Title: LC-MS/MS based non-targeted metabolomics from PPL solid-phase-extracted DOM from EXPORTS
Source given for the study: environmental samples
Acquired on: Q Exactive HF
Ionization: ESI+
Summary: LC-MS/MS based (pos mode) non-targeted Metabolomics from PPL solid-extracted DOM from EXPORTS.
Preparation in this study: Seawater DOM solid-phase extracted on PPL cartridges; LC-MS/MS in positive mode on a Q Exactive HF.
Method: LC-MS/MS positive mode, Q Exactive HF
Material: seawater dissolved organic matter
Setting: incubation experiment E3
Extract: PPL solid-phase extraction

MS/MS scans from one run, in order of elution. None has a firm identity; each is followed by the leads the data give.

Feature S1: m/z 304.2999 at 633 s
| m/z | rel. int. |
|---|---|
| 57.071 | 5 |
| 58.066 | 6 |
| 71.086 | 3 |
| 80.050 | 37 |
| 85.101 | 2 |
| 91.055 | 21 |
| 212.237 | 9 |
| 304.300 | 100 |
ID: Likely Benzododecinium, CCCCCCCCCCCC[N+](C)(C)Cc1ccccc1 or a close isomer (C21H38N, [M]+).
Candidates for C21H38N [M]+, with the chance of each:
  Benzododecinium, CCCCCCCCCCCC[N+](C)(C)Cc1ccccc1 (71%)
  Cetylpyridinium, CCCCCCCCCCCCCCCC[n+]1ccccc1 (6%)
  none of these (23%)
Peaks:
  57.071 C4H9+
  58.066 C3H8N+
  71.086 C5H11+
  80.050 C5H6N+
  85.101 C6H13+
  91.055 C7H7+
  304.300 C21H38N+ precursor

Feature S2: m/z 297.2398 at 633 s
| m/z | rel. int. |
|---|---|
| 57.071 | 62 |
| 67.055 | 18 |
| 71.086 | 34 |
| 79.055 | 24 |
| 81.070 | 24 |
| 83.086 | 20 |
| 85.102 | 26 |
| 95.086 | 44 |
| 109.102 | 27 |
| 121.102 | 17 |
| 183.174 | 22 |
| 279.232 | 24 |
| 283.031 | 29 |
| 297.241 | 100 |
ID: Likely formula C16H34O3 ([M+Na]+, ion C16H34NaO3+). This ion alone may not settle the call.
Peaks:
  57.071 C4H9+
  67.055 C5H7+
  71.086 C5H11+
  79.055 C6H7+
  81.070 C6H9+
  83.086 C6H11+
  85.102 C6H13+
  95.086 C7H11+
  109.102 C8H13+
  121.102 C9H13+
  183.174 C12H23O+
  297.241 C16H34NaO3+ precursor

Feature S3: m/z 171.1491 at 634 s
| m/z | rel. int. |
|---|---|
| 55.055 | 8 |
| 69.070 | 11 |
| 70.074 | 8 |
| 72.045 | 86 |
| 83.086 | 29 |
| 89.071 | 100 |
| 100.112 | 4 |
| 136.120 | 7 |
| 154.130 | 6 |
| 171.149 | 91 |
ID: Likely formula C9H18N2O ([M+H]+, ion C9H19N2O+).
Candidates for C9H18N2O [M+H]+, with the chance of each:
  3-Cyclohexyl-1,1-dimethylurea, CN(C)C(=O)NC1CCCCC1 (14%)
  none of these (86%)
Peaks:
  55.055 C4H7+
  69.070 C5H9+
  72.045 C3H6NO+ (loss of C6H13N)
  83.086 C6H11+ (loss of C3H8N2O)
  89.071 C3H9N2O+ (loss of C6H10)
  100.112 C6H14N+ (loss of C3H5NO)
  171.149 C9H19N2O+ precursor

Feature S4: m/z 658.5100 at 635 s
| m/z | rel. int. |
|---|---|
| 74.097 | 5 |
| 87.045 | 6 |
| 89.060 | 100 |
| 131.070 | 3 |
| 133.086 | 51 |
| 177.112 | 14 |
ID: Likely formula C33H68O11 ([M+NH4]+, ion C33H72NO11+). Class: Organooxygen compounds.
Candidates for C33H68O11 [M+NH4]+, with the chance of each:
  C13-Alcohol-10-ethoxylate, CCCCCCCCCCCCCOCCOCCOCCOCCOCCOCCOCCOCCOCCOCCO (23%)
  CCCCCCCCCCCC(C)OCCOCCOCCOCCOCCOCCOCCOCCOCCOCCO (20%)
  CC(C)CCCCCCCCCCOCCOCCOCCOCCOCCOCCOCCOCCOCCOCCO (5%)
  none of these (52%)
Peaks:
  87.045 C4H7O2+
  89.060 C4H9O2+
  133.086 C6H13O3+
  177.112 C8H17O4+

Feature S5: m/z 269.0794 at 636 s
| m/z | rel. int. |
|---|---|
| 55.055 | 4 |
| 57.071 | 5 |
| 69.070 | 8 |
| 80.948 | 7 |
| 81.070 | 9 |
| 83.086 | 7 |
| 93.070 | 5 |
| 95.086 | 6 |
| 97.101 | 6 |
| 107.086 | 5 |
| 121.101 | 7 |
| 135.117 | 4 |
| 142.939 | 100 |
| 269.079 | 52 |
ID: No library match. No confident formula. Low-mass fragments fit 97.101 C7H13+, 95.086 C7H11+, 83.086 C6H11+, 81.070 C6H9+, 69.070 C5H9+.

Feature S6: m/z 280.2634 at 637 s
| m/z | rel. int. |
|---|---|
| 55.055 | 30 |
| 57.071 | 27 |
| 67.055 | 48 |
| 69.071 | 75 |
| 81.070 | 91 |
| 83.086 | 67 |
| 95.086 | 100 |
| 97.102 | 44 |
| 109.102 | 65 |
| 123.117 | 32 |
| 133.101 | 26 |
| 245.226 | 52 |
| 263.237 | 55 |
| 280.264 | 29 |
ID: Tentatively the lipid FA 18:2 amide (C18H33NO, [M+H]+).
Peaks:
  55.055 C4H7+
  57.071 C4H9+
  67.055 C5H7+
  69.071 C5H9+
  81.070 C6H9+
  83.086 C6H11+
  95.086 C7H11+
  97.102 C7H13+
  109.102 C8H13+
  123.117 C9H15+
  133.101 C10H13+
  245.226 C18H29+ (loss of H2O + NH3)
  263.237 C18H31O+ (loss of NH3)
  280.264 C18H34NO+ precursor

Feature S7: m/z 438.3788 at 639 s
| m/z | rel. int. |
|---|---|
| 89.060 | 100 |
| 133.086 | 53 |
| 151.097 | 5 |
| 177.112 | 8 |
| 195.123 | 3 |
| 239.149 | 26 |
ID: Likely formula C23H48O6 ([M+NH4]+, ion C23H52NO6+). Class: Organooxygen compounds.
Candidates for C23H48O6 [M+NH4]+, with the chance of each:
  2-[2-[2-[2-(2-tridecoxyethoxy)ethoxy]ethoxy]ethoxy]ethanol, CCCCCCCCCCCCCOCCOCCOCCOCCOCCO (20%)
  CCCCCCCCCCCC(C)OCCOCCOCCOCCOCCO (in silico) (11%)
  none of these (69%)
Peaks:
  151.097 C6H15O4+
  239.149 C10H23O6+

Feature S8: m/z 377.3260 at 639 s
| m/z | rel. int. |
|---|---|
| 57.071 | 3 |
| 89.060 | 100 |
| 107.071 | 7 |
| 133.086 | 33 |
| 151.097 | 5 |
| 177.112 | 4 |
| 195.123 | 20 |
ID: Tentatively 2-[2-[2-(2-tridecoxyethoxy)ethoxy]ethoxy]ethanol, CCCCCCCCCCCCCOCCOCCOCCOCCO or a related isomer (C21H44O5, [M+H]+). Class: Organooxygen compounds.
Candidates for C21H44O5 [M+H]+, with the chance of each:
  2-[2-[2-(2-tridecoxyethoxy)ethoxy]ethoxy]ethanol, CCCCCCCCCCCCCOCCOCCOCCOCCO (58%)
  none of these (42%)
Peaks:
  107.071 C4H11O3+
  151.097 C6H15O4+
  195.123 C8H19O5+

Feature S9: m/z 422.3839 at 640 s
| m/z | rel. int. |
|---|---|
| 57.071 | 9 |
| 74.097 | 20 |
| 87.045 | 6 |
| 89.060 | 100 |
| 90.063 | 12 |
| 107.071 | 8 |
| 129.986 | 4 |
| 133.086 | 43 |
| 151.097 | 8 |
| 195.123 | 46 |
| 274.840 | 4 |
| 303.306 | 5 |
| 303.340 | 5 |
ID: Tentative composition C23H52NO5+. Class: Organooxygen compounds.
Peaks:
  57.071 C4H9+
  87.045 C4H7O2+
  107.071 C4H11O3+
  151.097 C6H15O4+
  195.123 C8H19O5+
  303.306 C22H39+

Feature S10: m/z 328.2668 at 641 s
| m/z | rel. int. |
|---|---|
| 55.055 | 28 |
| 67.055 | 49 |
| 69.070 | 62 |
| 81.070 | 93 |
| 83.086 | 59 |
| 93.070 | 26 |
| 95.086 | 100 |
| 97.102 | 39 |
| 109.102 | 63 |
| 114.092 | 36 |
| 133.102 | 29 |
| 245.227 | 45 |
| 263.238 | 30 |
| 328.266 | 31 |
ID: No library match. Formula candidates: C19H38NOS+ 0.43. Low-mass fragments fit 114.092 C6H12NO+, 109.102 C8H13+, 97.102 C7H13+, 95.086 C7H11+, 93.070 C7H9+, 83.086 C6H11+, 81.070 C6H9+, 69.070 C5H9+, 67.055 C5H7+.

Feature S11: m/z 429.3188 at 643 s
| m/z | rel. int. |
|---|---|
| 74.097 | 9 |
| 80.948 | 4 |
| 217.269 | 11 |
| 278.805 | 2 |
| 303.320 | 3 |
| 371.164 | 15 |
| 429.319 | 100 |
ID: Ion formula C22H46NaO6+; adduct and structure open. This ion alone may not settle the call.

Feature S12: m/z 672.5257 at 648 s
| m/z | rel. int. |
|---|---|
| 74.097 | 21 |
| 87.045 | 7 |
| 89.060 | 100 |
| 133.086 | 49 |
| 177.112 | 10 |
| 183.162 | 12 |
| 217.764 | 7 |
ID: Tentative composition C34H74NO11+. Class: Organooxygen compounds.
Peaks:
  87.045 C4H7O2+
  89.060 C4H9O2+
  133.086 C6H13O3+
  177.112 C8H17O4+

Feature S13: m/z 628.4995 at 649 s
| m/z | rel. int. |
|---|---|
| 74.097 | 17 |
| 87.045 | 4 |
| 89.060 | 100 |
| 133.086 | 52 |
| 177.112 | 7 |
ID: Tentatively CCCCCCCCCCCCCCOCCOCCOCCOCCOCCOCCOCCOCCOCCO or a related isomer (C32H66O10, [M+NH4]+). Class: Organooxygen compounds.
Candidates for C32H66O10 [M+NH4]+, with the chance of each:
  CCCCCCCCCCCCCCOCCOCCOCCOCCOCCOCCOCCOCCOCCO (53%)
  none of these (47%)
Peaks:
  87.045 C4H7O2+
  89.060 C4H9O2+
  133.086 C6H13O3+
  177.112 C8H17O4+

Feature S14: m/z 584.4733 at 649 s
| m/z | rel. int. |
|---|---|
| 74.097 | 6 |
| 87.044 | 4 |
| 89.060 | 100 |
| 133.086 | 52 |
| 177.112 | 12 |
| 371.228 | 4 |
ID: Tentatively CCCCCCCCCCCCCCOCCOCCOCCOCCOCCOCCOCCOCCO or a related isomer (C30H62O9, [M+NH4]+). Class: Organooxygen compounds.
Candidates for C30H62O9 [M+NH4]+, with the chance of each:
  CCCCCCCCCCCCCCOCCOCCOCCOCCOCCOCCOCCOCCO (60%)
  none of these (40%)
Peaks:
  87.044 C4H7O2+
  89.060 C4H9O2+
  133.086 C6H13O3+
  177.112 C8H17O4+

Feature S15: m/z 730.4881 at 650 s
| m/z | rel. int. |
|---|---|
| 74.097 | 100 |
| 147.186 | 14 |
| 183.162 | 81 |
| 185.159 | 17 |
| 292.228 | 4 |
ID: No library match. Formula candidates: C42H68NO9+ 0.43. Low-mass fragments fit 74.097 C4H12N+.

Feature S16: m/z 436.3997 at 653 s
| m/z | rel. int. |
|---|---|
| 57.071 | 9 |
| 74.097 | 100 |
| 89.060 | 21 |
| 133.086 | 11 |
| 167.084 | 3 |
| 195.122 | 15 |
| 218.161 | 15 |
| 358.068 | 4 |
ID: Tentative composition C24H54NO5+. Class: Organooxygen compounds.
Peaks:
  57.071 C4H9+
  195.122 C8H19O5+

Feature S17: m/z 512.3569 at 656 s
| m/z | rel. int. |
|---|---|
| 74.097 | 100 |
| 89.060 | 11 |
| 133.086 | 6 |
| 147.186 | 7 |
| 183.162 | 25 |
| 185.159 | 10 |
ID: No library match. Formula candidates: C28H50NO7+ 0.28. Low-mass fragments fit 133.086 C6H13O3+, 89.060 C4H9O2+, 74.097 C4H12N+.

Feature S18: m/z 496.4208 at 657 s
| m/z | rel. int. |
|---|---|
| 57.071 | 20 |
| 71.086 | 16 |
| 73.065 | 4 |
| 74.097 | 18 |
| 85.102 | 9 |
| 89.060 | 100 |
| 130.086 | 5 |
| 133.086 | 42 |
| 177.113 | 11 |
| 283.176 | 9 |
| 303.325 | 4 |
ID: Tentatively 3,6,9,12,15,18-Hexaoxadotriacontan-1-ol, CCCCCCCCCCCCCCOCCOCCOCCOCCOCCOCCO or a related isomer (C26H54O7, [M+NH4]+). Class: Organooxygen compounds.
Candidates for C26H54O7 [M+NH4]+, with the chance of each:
  3,6,9,12,15,18-Hexaoxadotriacontan-1-ol, CCCCCCCCCCCCCCOCCOCCOCCOCCOCCOCCO (57%)
  none of these (43%)
Peaks:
  57.071 C4H9+
  71.086 C5H11+
  85.102 C6H13+
  283.176 C12H27O7+

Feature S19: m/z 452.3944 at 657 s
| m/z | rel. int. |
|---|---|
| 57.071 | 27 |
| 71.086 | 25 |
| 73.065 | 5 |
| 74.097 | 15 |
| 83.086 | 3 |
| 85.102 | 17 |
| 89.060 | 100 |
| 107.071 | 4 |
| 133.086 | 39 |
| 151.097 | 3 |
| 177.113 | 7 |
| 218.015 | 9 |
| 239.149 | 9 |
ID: Tentatively CCCCCCCCCCCCCCOCCOCCOCCOCCOCCO or a related isomer (C24H50O6, [M+NH4]+). Class: Organooxygen compounds.
Candidates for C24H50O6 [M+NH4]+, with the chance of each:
  CCCCCCCCCCCCCCOCCOCCOCCOCCOCCO (54%)
  none of these (46%)
Peaks:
  57.071 C4H9+
  71.086 C5H11+
  73.065 C4H9O+
  85.102 C6H13+
  107.071 C4H11O3+

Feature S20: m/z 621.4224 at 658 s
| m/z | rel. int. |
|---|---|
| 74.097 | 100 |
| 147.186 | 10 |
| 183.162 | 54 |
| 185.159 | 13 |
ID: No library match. Formula candidates: C33H57N4O7+ 0.11. Low-mass fragments fit 74.097 C4H12N+.

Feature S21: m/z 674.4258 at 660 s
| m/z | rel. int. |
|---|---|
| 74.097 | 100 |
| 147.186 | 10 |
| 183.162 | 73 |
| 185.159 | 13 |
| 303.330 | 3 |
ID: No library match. Formula candidates: C38H60NO9+ 0.41. Low-mass fragments fit 74.097 C4H12N+.

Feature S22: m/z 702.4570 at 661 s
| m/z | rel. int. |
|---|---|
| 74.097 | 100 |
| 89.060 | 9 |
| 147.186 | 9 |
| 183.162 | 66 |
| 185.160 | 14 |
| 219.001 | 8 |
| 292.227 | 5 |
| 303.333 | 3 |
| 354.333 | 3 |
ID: Tentative composition C40H64NO9+. This ion alone may not settle the call.
Peaks:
  74.097 C4H12N+
  292.227 C18H30NO2+

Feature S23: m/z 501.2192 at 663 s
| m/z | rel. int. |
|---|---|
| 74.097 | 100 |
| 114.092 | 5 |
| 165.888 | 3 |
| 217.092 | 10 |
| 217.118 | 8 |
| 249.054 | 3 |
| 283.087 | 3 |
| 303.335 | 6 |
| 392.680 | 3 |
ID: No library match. No confident formula. Low-mass fragments fit 114.092 C6H12NO+, 74.097 C4H12N+.

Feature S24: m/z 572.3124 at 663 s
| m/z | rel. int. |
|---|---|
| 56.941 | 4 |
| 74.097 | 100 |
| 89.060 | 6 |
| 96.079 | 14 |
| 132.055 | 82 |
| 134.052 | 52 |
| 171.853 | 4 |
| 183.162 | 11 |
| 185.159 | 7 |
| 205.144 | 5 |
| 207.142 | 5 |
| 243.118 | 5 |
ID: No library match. No confident formula. Low-mass fragments fit 89.060 C4H9O2+, 74.097 C4H12N+.

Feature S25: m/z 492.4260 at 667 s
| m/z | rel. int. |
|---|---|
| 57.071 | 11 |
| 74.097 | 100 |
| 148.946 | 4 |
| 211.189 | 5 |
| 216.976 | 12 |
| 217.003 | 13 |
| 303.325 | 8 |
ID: Tentative composition C27H58NO6+. This ion alone may not settle the call.
Peaks:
  57.071 C4H9+
  74.097 C4H12N+

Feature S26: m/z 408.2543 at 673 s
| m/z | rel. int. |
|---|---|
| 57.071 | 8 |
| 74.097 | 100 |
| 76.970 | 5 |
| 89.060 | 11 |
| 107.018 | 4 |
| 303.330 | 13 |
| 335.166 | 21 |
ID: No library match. Formula candidates: C26H34NO3+ 0.41. Low-mass fragments fit 89.060 C4H9O2+, 74.097 C4H12N+, 57.071 C4H9+.

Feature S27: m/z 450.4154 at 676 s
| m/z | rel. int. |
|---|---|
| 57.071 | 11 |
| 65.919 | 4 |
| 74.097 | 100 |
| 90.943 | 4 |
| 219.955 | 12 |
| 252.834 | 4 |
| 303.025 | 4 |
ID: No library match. No confident formula. Low-mass fragments fit 74.097 C4H12N+, 57.071 C4H9+.

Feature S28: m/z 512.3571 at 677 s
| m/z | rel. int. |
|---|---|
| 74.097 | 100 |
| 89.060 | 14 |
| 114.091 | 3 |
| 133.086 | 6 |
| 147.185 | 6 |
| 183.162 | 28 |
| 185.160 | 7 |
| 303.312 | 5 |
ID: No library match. Formula candidates: C28H50NO7+ 0.22. Low-mass fragments fit 133.086 C6H13O3+, 89.060 C4H9O2+, 74.097 C4H12N+.

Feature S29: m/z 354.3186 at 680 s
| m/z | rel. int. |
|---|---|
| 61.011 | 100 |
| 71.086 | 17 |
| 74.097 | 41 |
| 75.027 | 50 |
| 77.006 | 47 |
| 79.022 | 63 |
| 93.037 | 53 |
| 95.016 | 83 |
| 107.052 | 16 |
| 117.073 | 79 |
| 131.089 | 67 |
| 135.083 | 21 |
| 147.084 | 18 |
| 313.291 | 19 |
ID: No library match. No confident formula. Low-mass fragments fit 74.097 C4H12N+, 71.086 C5H11+.
